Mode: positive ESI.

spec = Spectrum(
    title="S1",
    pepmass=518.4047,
    data=[(97.1025,21,"C7H13+"),(171.1012,41,"C9H15O3+"),(171.1355,17),(189.1132,49,"C9H17O4+"),(191.1187,23),(227.1292,100,"C12H19O4+"),(227.9687,15),(228.1322,35),(239.1633,14,"C14H23O3+"),(245.1375,62,"C12H21O5+"),(254.8802,14),(313.2745,96,"C19H37O3+"),(314.2795,31),(449.3711,14),(481.3558,19),(483.3676,96,"C28H51O6+"),(484.3722,60),(485.3715,28)]
)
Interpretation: Ion formula probably C28H56NO7+. Elutes at 8.0 min.

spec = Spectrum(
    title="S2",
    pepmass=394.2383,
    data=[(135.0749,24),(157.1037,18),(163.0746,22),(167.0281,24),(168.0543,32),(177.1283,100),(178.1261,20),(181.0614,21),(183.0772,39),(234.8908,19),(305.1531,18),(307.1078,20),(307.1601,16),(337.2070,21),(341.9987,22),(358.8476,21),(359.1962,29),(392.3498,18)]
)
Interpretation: Ion formula probably C25H32NO3+. A better scan would help confirm this. Some main peaks are unassigned, so the spectrum may be mixed. Elutes at 7.7 min.

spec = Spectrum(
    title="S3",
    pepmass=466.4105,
    data=[(89.0593,6),(111.1179,3),(113.1325,5,"C8H17+"),(127.1479,3),(133.0844,25),(141.1668,4),(177.1111,6),(181.0775,3),(239.1512,24),(239.1855,3),(240.1523,5),(421.3558,4),(448.4975,4),(449.2700,3),(449.3839,100,"C25H53O6+"),(450.3889,28),(451.3923,9),(466.4106,10,"precursor")]
)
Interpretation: [M+NH4]+ of C25H52O6; a weak lead is CCCCCCCCCCCCCCCOCCOCCOCCOCCOCCO or something close to it. (p = 0.54). Elutes at 8.0 min.
Ranked candidates for C25H52O6 [M+NH4]+: CCCCCCCCCCCCCCCOCCOCCOCCOCCOCCO 0.54; other 0.46

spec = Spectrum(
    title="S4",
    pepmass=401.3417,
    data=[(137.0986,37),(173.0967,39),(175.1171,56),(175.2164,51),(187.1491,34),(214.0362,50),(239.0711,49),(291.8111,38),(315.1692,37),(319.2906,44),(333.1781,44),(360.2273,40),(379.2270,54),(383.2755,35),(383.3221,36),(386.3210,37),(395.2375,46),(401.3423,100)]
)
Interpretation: The ion is C27H45O2+. A better scan would help confirm this. Some main peaks are unassigned, so the spectrum may be mixed. Elutes at 8.4 min.

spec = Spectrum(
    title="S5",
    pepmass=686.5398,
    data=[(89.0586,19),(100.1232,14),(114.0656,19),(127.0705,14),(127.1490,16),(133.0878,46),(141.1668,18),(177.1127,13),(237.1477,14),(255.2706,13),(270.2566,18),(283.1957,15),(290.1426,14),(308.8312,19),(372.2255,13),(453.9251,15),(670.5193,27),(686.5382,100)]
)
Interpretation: Ion formula probably C35H76NO11+. A better scan would help confirm this. Elutes at 7.8 min.

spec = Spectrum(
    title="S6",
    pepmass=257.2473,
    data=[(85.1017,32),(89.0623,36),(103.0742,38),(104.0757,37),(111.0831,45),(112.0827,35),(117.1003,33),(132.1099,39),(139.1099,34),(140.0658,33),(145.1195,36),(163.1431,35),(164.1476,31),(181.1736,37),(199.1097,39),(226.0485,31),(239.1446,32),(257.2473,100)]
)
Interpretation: Ion formula probably C16H33O2+. Some main peaks are unassigned, so the spectrum may be mixed. Elutes at 7.9 min.

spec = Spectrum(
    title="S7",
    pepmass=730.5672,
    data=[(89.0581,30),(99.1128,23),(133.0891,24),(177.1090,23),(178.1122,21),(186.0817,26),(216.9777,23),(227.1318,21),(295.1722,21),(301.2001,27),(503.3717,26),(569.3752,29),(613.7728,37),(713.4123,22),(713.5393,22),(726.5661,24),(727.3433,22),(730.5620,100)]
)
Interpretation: Ion formula probably C37H80NO12+. Some main peaks are unassigned, so the spectrum may be mixed. Elutes at 7.8 min.

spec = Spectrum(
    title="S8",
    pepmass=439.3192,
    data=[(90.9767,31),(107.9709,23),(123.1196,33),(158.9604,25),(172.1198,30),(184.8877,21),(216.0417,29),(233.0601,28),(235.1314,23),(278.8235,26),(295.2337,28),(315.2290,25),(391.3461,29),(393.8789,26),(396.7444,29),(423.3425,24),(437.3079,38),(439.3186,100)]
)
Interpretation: The ion is C27H44NaO3+. Another ion of the same compound would help confirm this. Some main peaks are unassigned, so the spectrum may be mixed. Elutes at 8.2 min.

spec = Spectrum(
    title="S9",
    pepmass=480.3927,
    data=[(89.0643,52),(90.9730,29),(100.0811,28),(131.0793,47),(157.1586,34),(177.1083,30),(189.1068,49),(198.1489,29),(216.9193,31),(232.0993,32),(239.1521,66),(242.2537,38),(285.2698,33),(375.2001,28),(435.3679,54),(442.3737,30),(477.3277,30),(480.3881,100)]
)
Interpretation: Precursor loses CH3NO to 435.3679. No confident formula. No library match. Elutes at 8.1 min.

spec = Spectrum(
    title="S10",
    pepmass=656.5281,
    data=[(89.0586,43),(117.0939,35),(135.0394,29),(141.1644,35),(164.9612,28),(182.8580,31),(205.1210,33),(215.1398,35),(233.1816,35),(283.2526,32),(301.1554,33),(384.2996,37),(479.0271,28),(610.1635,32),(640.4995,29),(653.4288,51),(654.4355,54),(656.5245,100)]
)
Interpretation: The ion is C34H74NO10+. A better scan would help confirm this. Some main peaks are unassigned, so the spectrum may be mixed. Elutes at 8.2 min.

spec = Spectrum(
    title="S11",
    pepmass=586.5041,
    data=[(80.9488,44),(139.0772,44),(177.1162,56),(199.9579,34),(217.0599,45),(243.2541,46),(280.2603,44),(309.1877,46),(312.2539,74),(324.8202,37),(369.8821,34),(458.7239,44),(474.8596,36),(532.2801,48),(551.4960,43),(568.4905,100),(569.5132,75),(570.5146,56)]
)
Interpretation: Ion formula probably C34H68NO6+. Some main peaks are unassigned, so the spectrum may be mixed. Elutes at 8.1 min.

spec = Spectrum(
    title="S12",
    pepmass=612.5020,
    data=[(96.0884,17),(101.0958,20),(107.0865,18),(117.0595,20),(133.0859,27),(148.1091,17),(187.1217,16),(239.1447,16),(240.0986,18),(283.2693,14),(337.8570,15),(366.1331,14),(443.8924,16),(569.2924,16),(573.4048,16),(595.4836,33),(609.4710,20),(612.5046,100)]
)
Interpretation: Ion formula probably C32H70NO9+. A better scan would help confirm this. Elutes at 8.2 min.

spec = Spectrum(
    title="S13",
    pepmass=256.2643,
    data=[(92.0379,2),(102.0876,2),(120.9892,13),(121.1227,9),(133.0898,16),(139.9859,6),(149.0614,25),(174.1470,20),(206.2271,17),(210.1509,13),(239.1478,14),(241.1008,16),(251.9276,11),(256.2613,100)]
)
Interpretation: Ion formula probably C16H34NO+. A better scan would help confirm this. Elutes at 8.2 min.

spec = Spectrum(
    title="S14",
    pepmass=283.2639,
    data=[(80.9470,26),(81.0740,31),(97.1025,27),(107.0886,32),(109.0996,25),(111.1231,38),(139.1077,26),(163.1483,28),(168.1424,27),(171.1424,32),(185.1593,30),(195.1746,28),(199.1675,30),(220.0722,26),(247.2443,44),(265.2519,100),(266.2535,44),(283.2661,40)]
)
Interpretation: The ion is C18H35O2+. Some main peaks are unassigned, so the spectrum may be mixed. Elutes at 8.0 min.

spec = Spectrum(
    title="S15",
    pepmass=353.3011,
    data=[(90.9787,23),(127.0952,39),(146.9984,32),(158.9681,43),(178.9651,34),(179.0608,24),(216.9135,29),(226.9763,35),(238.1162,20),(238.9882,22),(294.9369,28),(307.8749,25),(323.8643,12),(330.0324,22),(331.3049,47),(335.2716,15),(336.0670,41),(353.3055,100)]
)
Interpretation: Ion formula probably C20H42NaO3+. Another ion of the same compound would help confirm this. Some main peaks are unassigned, so the spectrum may be mixed. Elutes at 8.4 min.

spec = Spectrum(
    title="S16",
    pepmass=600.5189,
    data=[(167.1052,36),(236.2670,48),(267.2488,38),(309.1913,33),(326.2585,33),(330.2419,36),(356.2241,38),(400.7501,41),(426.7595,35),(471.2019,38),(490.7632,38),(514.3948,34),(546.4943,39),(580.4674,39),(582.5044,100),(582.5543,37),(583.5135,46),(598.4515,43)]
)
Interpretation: Ion formula probably C35H70NO6+. Some main peaks are unassigned, so the spectrum may be mixed. Elutes at 8.4 min.

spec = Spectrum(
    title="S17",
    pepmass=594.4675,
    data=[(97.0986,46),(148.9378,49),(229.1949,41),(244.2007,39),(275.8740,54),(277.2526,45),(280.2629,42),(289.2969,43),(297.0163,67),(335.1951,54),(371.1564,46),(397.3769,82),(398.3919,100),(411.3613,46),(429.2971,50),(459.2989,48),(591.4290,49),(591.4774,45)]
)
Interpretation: Ion formula probably C35H64NO6+. A better scan would help confirm this. Some main peaks are unassigned, so the spectrum may be mixed. Elutes at 8.6 min.

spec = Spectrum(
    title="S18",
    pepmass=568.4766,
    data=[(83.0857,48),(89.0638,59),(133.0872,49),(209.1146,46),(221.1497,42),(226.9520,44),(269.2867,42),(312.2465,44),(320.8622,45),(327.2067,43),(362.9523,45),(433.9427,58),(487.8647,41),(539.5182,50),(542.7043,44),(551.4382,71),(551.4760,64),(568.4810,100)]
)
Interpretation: The ion is C30H66NO8+. A better scan would help confirm this. Some main peaks are unassigned, so the spectrum may be mixed. Elutes at 8.2 min.

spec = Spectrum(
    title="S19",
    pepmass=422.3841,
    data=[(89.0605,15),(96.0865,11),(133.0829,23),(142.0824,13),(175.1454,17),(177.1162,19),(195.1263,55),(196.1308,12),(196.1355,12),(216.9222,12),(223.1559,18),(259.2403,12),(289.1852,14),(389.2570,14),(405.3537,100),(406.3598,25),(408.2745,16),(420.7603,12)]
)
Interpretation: Likely formula C23H48O5 ([M+NH4]+, ion C23H52NO5+). Some main peaks are unassigned, so the spectrum may be mixed. Elutes at 7.9 min.

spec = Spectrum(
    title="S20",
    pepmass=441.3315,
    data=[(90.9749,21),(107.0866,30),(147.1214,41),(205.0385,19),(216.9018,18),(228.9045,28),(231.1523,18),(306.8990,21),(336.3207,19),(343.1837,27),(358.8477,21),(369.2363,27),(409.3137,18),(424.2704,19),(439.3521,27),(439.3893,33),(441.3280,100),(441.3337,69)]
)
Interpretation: Ion formula probably C27H46NaO3+. Another ion of the same compound would help confirm this. Some main peaks are unassigned, so the spectrum may be mixed. Elutes at 8.6 min.

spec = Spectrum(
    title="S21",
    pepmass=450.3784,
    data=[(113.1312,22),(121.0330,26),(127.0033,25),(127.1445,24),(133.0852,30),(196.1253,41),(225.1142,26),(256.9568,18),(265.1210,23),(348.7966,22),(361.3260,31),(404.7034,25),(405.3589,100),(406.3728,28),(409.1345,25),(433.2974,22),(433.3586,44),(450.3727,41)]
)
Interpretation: Precursor loses CH3NO to 405.3589. By mass alone: 127.0033 C5H3O4+, 113.1312 C8H17+. No confident formula. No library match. Elutes at 8.4 min.

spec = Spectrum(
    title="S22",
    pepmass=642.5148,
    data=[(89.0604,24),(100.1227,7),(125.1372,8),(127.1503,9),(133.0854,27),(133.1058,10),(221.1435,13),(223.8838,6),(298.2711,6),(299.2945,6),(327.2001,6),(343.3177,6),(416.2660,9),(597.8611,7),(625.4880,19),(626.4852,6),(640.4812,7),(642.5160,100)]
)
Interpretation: Ion formula probably C33H72NO10+. Elutes at 7.9 min.

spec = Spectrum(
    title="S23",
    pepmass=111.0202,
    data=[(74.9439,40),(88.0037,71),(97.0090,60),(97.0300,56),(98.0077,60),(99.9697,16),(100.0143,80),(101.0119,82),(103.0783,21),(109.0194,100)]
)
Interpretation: Ion formula probably C2H8O3P+. A better scan would help confirm this. Some main peaks are unassigned, so the spectrum may be mixed. Elutes at 8.3 min.

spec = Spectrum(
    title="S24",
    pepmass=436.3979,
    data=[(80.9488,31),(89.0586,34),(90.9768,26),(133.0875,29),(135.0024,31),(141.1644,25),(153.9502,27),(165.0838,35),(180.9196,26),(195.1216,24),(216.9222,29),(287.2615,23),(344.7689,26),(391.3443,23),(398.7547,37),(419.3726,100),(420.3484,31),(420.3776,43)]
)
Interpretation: Ion formula probably C24H54NO5+. A better scan would help confirm this. Some main peaks are unassigned, so the spectrum may be mixed. Elutes at 8.3 min.

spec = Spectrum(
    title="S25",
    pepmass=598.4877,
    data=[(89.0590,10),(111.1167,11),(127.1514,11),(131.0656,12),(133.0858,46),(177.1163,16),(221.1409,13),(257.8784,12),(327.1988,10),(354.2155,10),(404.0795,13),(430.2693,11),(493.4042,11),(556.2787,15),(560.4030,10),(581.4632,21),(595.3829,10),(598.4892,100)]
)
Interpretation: Ion formula probably C31H68NO9+. Elutes at 7.8 min.

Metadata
Organism: Homo sapiens
Mass spectrometer: maXis
Run details: treatment: personal products resumed; method: C18 positive ESI, maXis Q-TOF; clinical group: healthy; material: skin swab, Foot; time: week 9
Title: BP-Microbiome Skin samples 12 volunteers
